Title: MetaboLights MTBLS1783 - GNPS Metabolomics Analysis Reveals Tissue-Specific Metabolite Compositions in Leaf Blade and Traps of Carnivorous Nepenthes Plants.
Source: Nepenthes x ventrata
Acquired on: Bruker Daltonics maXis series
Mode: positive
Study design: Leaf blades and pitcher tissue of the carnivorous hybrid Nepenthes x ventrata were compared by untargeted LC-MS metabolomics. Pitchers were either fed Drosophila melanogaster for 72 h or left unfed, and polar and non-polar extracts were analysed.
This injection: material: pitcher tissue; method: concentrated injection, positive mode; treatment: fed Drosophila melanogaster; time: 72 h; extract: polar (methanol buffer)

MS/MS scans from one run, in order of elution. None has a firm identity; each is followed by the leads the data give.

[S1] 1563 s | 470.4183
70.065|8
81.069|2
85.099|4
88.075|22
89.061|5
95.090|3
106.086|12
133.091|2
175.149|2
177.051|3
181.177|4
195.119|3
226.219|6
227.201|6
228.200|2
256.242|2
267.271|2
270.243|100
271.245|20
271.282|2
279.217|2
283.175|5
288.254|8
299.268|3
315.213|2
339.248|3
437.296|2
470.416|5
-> [M+H]+ of C28H55NO4; a weak lead is 2-[dodecanoyl(2-hydroxyethyl)amino]ethyl dodecanoate, CCCCCCCCCCCC(=O)OCCN(CCO)C(=O)CCCCCCCCCCC or something close to it. Class: Fatty Acyls. This scan alone may not settle the call. Confidence 0.62.
Fragment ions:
70.065: C4H8N+
88.075: C4H10NO+
106.086: C4H12NO2+
227.201: C14H27O2+
270.243: C16H32NO2+
288.254: C16H34NO3+
470.416: C28H56NO4+ (precursor)
Structure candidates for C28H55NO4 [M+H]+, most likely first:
0.62 2-[dodecanoyl(2-hydroxyethyl)amino]ethyl dodecanoate, CCCCCCCCCCCC(=O)OCCN(CCO)C(=O)CCCCCCCCCCC
0.38 not listed

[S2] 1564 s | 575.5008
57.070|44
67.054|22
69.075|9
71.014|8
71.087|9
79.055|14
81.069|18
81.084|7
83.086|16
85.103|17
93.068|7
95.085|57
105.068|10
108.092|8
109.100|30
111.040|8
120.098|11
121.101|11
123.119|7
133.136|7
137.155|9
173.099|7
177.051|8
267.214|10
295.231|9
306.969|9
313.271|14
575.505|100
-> Composition C37H67O4+; not identified further.

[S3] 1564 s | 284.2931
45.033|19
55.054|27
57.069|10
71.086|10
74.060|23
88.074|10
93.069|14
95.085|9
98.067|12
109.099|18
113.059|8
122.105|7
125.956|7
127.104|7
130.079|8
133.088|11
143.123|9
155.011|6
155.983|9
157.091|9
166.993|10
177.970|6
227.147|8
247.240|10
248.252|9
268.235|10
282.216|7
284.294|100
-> Ion C18H38NO+, likely [M+H]+ of C18H37NO; structure open.

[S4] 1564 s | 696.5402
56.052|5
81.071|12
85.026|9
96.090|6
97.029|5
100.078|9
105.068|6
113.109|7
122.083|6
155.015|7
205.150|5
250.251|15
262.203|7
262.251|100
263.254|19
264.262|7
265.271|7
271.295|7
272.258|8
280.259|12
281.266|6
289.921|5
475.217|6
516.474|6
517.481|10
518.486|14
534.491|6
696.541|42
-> Ion C40H74NO8+, likely [M+H]+ of C40H73NO8; structure open. Class: Sphingolipids. Confidence 0.85.
Fragment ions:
97.029: C5H5O2+
250.251: C17H32N+
262.251: C18H32N+
272.258: C16H34NO2+
516.474: C34H62NO2+
517.481: C31H65O5+
518.486: C38H62+•
696.541: C40H74NO8+ (precursor)

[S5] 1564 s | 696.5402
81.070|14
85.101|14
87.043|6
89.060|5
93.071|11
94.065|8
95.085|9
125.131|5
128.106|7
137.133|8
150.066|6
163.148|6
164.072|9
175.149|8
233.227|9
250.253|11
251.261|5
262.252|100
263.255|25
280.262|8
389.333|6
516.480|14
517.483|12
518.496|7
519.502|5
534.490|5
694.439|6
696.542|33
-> Probably HexCer 34:3;O2, C40H73NO8, as [M+H]+. Confidence 0.82.
Fragment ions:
81.070: C6H9+
85.101: C6H13+
87.043: C4H7O2+
94.065: C6H8N+
95.085: C7H11+
125.131: C9H17+
128.106: C7H14NO+
137.133: C10H17+
163.148: C12H19+
233.227: C17H29+
250.253: C17H32N+
262.252: C18H32N+
280.262: C18H34NO+
517.483: C31H65O5+
696.542: C40H74NO8+ (precursor)

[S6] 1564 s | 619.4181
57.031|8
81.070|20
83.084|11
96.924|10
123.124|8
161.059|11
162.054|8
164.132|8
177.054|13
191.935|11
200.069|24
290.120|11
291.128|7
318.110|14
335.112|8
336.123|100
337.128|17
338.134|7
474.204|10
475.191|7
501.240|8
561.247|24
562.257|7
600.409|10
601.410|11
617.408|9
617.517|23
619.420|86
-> Best ion formula, uncertain: C36H59O8+.

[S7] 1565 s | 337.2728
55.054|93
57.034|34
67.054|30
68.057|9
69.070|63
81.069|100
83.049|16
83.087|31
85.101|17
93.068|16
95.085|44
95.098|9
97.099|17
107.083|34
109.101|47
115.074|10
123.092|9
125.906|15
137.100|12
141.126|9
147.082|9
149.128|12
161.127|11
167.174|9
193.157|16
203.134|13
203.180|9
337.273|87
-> A weak lead: MG 18:2, C21H38O4, [M+H-H2O]+. Confidence 0.66.
Fragment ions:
55.054: C4H7+
57.034: C3H5O+
67.054: C5H7+
69.070: C5H9+
81.069: C6H9+
83.049: C5H7O+
85.101: C6H13+
95.085: C7H11+
109.101: C8H13+
193.157: C13H21O+
203.180: C15H23+
337.273: C21H37O3+ (precursor)

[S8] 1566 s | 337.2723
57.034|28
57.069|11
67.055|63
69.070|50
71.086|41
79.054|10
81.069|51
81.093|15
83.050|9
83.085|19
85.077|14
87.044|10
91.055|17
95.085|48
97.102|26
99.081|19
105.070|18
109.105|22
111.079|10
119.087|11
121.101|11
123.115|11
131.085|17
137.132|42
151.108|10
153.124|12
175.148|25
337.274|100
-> A weak lead: MG 18:2, C21H38O4, [M+H-H2O]+. Confidence 0.66.
Fragment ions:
57.069: C4H9+
67.055: C5H7+
69.070: C5H9+
71.086: C5H11+
79.054: C6H7+
81.069: C6H9+
83.085: C6H11+
87.044: C4H7O2+
91.055: C7H7+
95.085: C7H11+
99.081: C6H11O+
105.070: C8H9+
111.079: C7H11O+
121.101: C9H13+
131.085: C10H11+
137.132: C10H17+
175.148: C13H19+
337.274: C21H37O3+ (precursor)

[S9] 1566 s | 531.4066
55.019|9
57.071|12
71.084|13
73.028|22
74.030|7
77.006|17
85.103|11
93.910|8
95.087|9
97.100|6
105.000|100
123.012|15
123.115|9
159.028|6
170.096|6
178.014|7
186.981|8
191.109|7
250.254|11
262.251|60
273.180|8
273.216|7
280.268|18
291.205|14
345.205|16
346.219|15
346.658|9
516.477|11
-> Best ion formula, uncertain: C30H59O5S+. This scan alone may not settle the call.

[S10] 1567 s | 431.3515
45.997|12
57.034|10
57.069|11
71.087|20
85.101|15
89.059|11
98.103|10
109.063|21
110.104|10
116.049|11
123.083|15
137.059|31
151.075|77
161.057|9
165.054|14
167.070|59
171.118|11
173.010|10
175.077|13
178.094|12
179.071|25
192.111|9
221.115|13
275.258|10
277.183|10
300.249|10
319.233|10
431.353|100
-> Composition C28H47O3+; not identified further. This scan alone may not settle the call.

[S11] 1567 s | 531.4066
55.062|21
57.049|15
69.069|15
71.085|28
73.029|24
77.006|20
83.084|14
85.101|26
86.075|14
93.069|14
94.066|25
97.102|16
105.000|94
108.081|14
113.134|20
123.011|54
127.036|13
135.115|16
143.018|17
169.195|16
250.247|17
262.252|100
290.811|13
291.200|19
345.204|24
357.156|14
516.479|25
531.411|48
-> Best ion formula, uncertain: C30H59O5S+.

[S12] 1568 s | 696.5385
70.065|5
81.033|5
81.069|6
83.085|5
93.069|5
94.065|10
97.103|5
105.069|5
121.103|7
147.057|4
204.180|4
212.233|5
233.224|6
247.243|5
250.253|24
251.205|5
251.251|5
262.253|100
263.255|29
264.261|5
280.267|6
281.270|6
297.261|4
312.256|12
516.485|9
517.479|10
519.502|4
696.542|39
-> Probably HexCer 34:3;O2, C40H73NO8, as [M+H]+. Confidence 0.82.
Fragment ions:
70.065: C4H8N+
81.033: C5H5O+
81.069: C6H9+
83.085: C6H11+
93.069: C7H9+
94.065: C6H8N+
105.069: C8H9+
250.253: C17H32N+
262.253: C18H32N+
517.479: C31H65O5+
696.542: C40H74NO8+ (precursor)

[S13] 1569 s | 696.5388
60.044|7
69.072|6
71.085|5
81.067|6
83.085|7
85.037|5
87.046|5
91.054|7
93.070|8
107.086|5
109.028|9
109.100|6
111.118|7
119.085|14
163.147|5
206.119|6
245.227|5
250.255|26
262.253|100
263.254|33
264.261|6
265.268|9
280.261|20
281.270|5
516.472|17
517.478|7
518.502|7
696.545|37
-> Ion C40H74NO8+, likely [M+H]+ of C40H73NO8; structure open. Class: Sphingolipids. Confidence 0.82.
Fragment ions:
60.044: C2H6NO+
71.085: C5H11+
83.085: C6H11+
91.054: C7H7+
93.070: C7H9+
109.028: C6H5O2+
109.100: C8H13+
119.085: C9H11+
245.227: C18H29+
262.253: C18H32N+
696.545: C40H74NO8+ (precursor)

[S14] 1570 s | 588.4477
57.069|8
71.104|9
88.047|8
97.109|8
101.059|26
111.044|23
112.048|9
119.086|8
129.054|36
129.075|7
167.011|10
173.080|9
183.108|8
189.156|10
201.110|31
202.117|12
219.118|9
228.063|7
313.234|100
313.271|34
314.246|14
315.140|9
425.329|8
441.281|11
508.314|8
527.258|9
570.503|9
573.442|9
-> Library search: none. Formula: undetermined. Small ions: 119.086 C9H11+, 57.069 C4H9+.

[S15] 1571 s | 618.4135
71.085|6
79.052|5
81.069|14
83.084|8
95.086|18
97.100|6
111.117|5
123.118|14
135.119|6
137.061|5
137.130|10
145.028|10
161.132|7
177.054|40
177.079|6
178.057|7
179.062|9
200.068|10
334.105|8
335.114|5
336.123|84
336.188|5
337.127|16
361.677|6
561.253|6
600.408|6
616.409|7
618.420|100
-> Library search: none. Formula: undetermined. Small ions: 161.132 C12H17+, 111.117 C8H15+, 97.100 C7H13+, 95.086 C7H11+, 83.084 C6H11+, 81.069 C6H9+, 71.085 C5H11+.

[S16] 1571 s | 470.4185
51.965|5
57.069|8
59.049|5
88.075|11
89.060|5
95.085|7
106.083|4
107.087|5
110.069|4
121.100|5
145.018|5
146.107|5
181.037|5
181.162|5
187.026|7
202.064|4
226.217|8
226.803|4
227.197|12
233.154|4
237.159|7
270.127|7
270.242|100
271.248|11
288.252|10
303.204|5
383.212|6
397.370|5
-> [M+H]+ of C28H55NO4; a weak lead is 2-[dodecanoyl(2-hydroxyethyl)amino]ethyl dodecanoate, CCCCCCCCCCCC(=O)OCCN(CCO)C(=O)CCCCCCCCCCC or something close to it. Class: Fatty Acyls. Confidence 0.61.
Fragment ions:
57.069: C4H9+
59.049: C3H7O+
88.075: C4H10NO+
95.085: C7H11+
121.100: C9H13+
226.217: C14H28NO+
270.242: C16H32NO2+
288.252: C16H34NO3+
Structure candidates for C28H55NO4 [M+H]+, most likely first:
0.61 2-[dodecanoyl(2-hydroxyethyl)amino]ethyl dodecanoate, CCCCCCCCCCCC(=O)OCCN(CCO)C(=O)CCCCCCCCCCC
0.39 not listed

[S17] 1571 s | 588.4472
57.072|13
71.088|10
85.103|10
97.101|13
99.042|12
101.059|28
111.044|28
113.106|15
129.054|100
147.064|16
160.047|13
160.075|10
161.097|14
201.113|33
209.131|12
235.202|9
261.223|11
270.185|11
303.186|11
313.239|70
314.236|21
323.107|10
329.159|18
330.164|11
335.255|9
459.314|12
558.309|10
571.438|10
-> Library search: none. Formula: undetermined. Small ions: 113.106 C6H13N2+, 97.101 C7H13+.

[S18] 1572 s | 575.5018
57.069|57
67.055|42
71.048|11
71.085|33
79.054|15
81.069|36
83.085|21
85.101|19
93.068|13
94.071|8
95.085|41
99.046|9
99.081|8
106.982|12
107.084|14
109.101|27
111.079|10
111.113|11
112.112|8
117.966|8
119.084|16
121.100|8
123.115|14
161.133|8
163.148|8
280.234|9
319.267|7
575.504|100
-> Best ion formula, uncertain: C37H67O4+. Confidence 0.83.
Fragment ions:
57.069: C4H9+
71.048: C4H7O+
71.085: C5H11+
79.054: C6H7+
81.069: C6H9+
83.085: C6H11+
85.101: C6H13+
95.085: C7H11+
109.101: C8H13+
111.079: C7H11O+
119.084: C9H11+
121.100: C9H13+
161.133: C12H17+
163.148: C12H19+
575.504: C37H67O4+ (precursor)

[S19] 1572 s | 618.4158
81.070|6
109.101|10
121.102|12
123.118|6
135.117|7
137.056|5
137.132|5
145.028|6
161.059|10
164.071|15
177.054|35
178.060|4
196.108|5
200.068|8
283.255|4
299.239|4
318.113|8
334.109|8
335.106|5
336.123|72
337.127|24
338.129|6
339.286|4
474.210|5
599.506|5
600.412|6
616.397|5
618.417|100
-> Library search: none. Formula: undetermined. Small ions: 137.132 C10H17+, 135.117 C10H15+, 121.102 C9H13+, 109.101 C8H13+, 81.070 C6H9+.
